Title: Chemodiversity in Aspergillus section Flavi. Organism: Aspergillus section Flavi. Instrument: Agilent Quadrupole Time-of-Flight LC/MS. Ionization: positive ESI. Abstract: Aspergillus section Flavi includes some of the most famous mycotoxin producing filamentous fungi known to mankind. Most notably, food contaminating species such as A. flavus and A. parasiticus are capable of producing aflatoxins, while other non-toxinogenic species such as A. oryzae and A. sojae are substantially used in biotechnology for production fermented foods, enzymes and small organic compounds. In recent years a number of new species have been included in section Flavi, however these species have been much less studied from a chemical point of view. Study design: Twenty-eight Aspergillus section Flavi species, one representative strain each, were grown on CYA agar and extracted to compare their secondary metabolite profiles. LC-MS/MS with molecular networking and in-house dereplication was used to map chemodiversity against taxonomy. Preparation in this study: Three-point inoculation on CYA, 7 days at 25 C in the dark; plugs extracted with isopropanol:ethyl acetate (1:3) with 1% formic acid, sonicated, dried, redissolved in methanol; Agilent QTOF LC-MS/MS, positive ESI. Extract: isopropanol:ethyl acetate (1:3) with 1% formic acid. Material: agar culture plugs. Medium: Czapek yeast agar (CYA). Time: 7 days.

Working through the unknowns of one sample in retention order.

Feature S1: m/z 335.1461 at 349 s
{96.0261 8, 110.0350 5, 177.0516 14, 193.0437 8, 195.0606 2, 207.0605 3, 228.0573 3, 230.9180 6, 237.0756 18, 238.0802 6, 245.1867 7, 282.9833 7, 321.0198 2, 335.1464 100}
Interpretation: Ion formula probably C16H24NaO6+.

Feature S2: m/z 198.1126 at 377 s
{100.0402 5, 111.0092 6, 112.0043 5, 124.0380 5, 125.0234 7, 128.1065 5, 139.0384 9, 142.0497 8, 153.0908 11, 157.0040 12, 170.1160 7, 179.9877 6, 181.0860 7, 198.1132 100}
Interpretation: Ion formula probably C10H16NO3+.

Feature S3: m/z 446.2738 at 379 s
{43.0534 98 <C3H7+>, 58.0282 44 <C2H4NO+>, 60.0442 67 <C2H6NO+>, 71.0844 76 <C5H11+>, 74.0238 100 <C2H4NO2+>, 81.0698 31 <C6H9+>, 83.0847 20 <C6H11+>, 95.0854 23 <C7H11+>, 104.0336 44 <C3H6NO3+>, 105.0689 30 <C8H9+>, 106.0645 22 <C7H8N+>, 117.0694 16 <C9H9+>, 123.1147 15, 173.1335 15}
Interpretation: Ion formula probably C22H40NO8+. Estimated probability 0.81.

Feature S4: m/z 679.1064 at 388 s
{70.0278 10, 238.0861 4, 266.0793 7, 281.0919 9 <C19H14NaO+>, 295.1076 15 <C20H16NaO+>, 322.1164 7, 351.0469 100, 352.0533 7, 393.1434 5, 462.1650 8, 490.1595 6, 503.1853 6, 504.1746 5, 531.1868 10}
Interpretation: C34H24NaO14+; most likely C17H12O7 as [2M+Na]+. No structure assigned. This ion alone may not settle the call. Estimated probability 0.80.

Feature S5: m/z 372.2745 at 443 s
{46.0279 12 <CH4NO+>, 55.0533 20 <C4H7+>, 58.0278 16 <C2H4NO+>, 60.0444 29 <C2H6NO+>, 69.0699 21 <C5H9+>, 70.0274 17, 74.0236 100 <C2H4NO2+>, 81.0696 15 <C6H9+>, 83.0851 13 <C6H11+>, 91.0544 14 <C7H7+>, 109.1015 21 <C8H13+>, 131.0851 8 <C10H11+>, 137.0586 9 <C8H9O2+>, 151.0390 12 <C8H7O3+>}
Interpretation: Tentatively sphingofungin B2, CCCCCCCC=CCCCCC=CC(O)C(O)C(O)C(N)C(=O)O or a related isomer (C20H37NO5, [M+H]+). Estimated probability 0.50.
Structure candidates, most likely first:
- sphingofungin B2, CCCCCCCC=CCCCCC=CC(O)C(O)C(O)C(N)C(=O)O as [M+H]+ 0.15
- sphingofungin B, CCCCCCC(O)CCCCCCC=CC(O)C(O)C(O)C(N)C(=O)O as [M+H-H2O]+ 0.08
- not listed 0.77

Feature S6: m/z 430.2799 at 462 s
{60.0445 16 <C2H6NO+>, 74.0236 100 <C2H4NO2+>, 81.0696 19 <C6H9+>, 104.0344 54 <C3H6NO3+>, 109.1012 16 <C8H13+>, 119.0850 15 <C9H11+>, 121.1008 32 <C9H13+>, 133.1010 15 <C10H13+>, 146.0442 16 <C5H8NO4+>, 243.2107 28, 261.2202 23 <C18H29O+>, 316.2263 23 <C20H30NO2+>, 334.2383 18 <C20H32NO3+ loss of C2H8O4>, 352.2483 49 <C20H34NO4+ loss of C2H6O3>}
Interpretation: C22H40NO7+; most likely C22H39NO7 as [M+H]+. No structure assigned. Estimated probability 0.87.

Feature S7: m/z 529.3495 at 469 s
{108.0554 31, 191.1042 100 <C10H16NaO2+>, 192.1127 38, 231.1320 23, 269.1492 22 <C16H22NaO2+>, 289.1790 28 <C18H25O3+>, 305.1732 45, 327.2293 28, 345.2376 97 <C20H34NaO3+>, 361.2334 32 <C20H34NaO4+>, 371.2143 17, 389.2298 26, 445.2887 45 <C25H42NaO5+ loss of C5H8O>, 529.3456 30 <precursor>}
Interpretation: Ion formula probably C30H50NaO6+. Estimated probability 0.57.

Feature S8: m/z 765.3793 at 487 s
{211.1429 6 <C11H19N2O2+>, 251.1356 4, 348.1878 6, 428.2452 4, 473.2376 8, 527.2505 5, 618.3278 19, 646.3219 61, 647.3200 7, 664.3357 9 <C35H46N5O8+>, 703.3824 21, 721.3534 5, 747.3701 9 <C37H52N6NaO9+ loss of H2O>, 765.3775 100 <precursor>}
Interpretation: Ion formula probably C37H54N6NaO10+. Estimated probability 0.51.

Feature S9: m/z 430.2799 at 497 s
{43.0537 100 <C3H7+>, 46.0286 24 <CH4NO+>, 57.0696 25 <C4H9+>, 58.0290 18 <C2H4NO+>, 60.0444 33 <C2H6NO+>, 74.0236 64 <C2H4NO2+>, 79.0541 28 <C6H7+>, 80.0495 31 <C5H6N+>, 81.0699 22 <C6H9+>, 85.1009 51 <C6H13+>, 93.0697 36 <C7H9+>, 104.0347 20 <C3H6NO3+>, 105.0699 21 <C8H9+>, 133.1013 29 <C10H13+>}
Interpretation: C22H40NO7+; most likely C22H39NO7 as [M+H]+. No structure assigned. Estimated probability 0.89.

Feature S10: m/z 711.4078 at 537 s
{70.0651 5 <C4H8N+>, 239.1386 5 <C12H19N2O3+>, 356.1971 13 <C20H26N3O3+>, 376.2231 6 <C20H30N3O4+>, 455.2653 16, 469.2811 11, 473.2768 100, 586.3604 5, 594.3282 7 <C32H44N5O6+>, 612.3394 7 <C32H46N5O7+ loss of C5H9NO>, 683.4125 12 <C36H55N6O7+ loss of CO>, 711.4083 67 <precursor>}
Interpretation: Tentatively Aspergillicin C, CCC(C)C1NC(=O)C(NC(C)=O)C(C)OC(=O)C(C(C)C)NC(=O)C(Cc2ccccc2)N(C)C(=O)C2CCCN2C(=O)C2CCCN2C1=O or a related isomer (C37H54N6O8, [M+H]+). Class: Peptidomimetics. Estimated probability 0.60.
Structure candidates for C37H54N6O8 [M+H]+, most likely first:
- Aspergillicin C, CCC(C)C1NC(=O)C(NC(C)=O)C(C)OC(=O)C(C(C)C)NC(=O)C(Cc2ccccc2)N(C)C(=O)C2CCCN2C(=O)C2CCCN2C1=O 0.60
- not listed 0.40

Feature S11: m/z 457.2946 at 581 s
{59.0370 15, 79.0540 23 <C6H7+>, 93.0718 21, 95.0843 14, 97.0642 42 <C6H9O+>, 105.0688 37 <C8H9+>, 107.0847 58 <C8H11+>, 119.0853 16 <C9H11+>, 127.0537 14 <C10H7+>, 133.1013 38 <C10H13+>, 147.1172 15 <C11H15+>, 151.0743 15 <C9H11O2+>, 154.0808 14, 173.0954 100 <C12H13O+>}
Interpretation: Ion formula probably C28H41O5+. Estimated probability 0.54.

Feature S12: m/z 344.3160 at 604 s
{43.0540 8 <C3H7+>, 44.0489 12 <C2H6N+>, 55.0545 6 <C4H7+>, 57.0697 20 <C4H9+>, 60.0440 100 <C2H6NO+>, 67.0560 6, 69.0704 10 <C5H9+>, 71.0484 5 <C4H7O+>, 79.0541 4 <C6H7+>, 81.0695 4 <C6H9+>, 82.0646 5 <C5H8N+>, 86.0598 4 <C4H8NO+>, 88.0756 13 <C4H10NO+>, 93.0680 6}
Interpretation: C20H42NO3+; most likely C20H41NO3 as [M+H]+. No structure assigned. Estimated probability 0.89.
Structure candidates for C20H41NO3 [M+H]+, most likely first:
- 4-(hydroxymethyl)-2-methyl-6-tetradecyl-1,3-oxazinan-5-ol, CCCCCCCCCCCCCCC1OC(C)NC(CO)C1O 0.18
- not listed 0.82

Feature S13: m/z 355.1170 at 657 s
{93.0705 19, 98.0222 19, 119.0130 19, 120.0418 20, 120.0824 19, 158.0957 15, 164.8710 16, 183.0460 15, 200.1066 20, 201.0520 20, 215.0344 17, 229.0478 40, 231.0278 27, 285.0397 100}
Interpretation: Low-mass fragments fit 158.0957 C11H12N+, 93.0705 C7H9+. No confident formula. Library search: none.

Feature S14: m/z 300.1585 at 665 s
{98.0235 19 <C4H4NO2+>, 100.0379 17, 119.0848 29 <C9H11+>, 120.0782 22, 126.0173 37 <C5H4NO3+>, 131.0844 46 <C10H11+>, 133.1003 21 <C10H13+>, 144.0926 26 <C11H12+•>, 159.1156 100 <C12H15+>, 169.0867 22, 188.0691 22 <C11H10NO2+>, 197.1284 17, 201.1254 17, 213.0899 23 <C14H13O2+ loss of C4H9NO>}
Interpretation: Ion formula probably C18H22NO3+. Estimated probability 0.59.

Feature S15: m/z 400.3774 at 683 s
{44.0493 12 <C2H6N+>, 60.0442 100 <C2H6NO+>, 70.0659 12 <C4H8N+>, 95.0851 9 <C7H11+>, 116.1070 65 <C6H14NO+>, 227.1281 7, 237.0279 5, 245.0796 11, 310.3094 25 <C20H40NO+ loss of C4H10O2>, 328.3223 69 <C20H42NO2+ loss of C4H8O>, 359.1364 8, 382.1834 17, 400.3821 31 <precursor>}
Interpretation: Composition C24H50NO3+; not identified further. This scan alone may not settle the call. Estimated probability 0.91.
